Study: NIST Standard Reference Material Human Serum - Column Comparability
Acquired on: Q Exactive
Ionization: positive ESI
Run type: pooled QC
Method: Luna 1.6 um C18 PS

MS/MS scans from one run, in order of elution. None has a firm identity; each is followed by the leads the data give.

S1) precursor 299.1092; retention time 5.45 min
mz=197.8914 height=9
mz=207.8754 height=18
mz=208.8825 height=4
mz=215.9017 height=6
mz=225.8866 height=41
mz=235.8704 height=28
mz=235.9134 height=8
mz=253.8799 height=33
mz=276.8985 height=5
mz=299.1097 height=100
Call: Ion formula probably C12H20NaO7+. This ion alone may not settle the call. Much of the strong signal is not assigned to this ion.

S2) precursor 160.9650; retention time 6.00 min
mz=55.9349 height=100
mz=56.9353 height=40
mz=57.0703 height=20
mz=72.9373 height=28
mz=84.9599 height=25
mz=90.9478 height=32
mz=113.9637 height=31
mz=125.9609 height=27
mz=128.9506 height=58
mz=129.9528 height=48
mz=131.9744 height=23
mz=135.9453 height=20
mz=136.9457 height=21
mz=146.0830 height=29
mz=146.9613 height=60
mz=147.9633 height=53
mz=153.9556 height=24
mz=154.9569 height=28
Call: Reads as inorganic or metal-containing ion. Estimated probability 0.80.

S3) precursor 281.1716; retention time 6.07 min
mz=171.0630 height=36 assignment=C6H12NaO4+
mz=173.0739 height=3
mz=192.2069 height=3
mz=257.8754 height=18
mz=264.1051 height=4
mz=281.1718 height=100 assignment=precursor
Call: Ion formula probably C14H26NaO4+. Estimated probability 0.73.
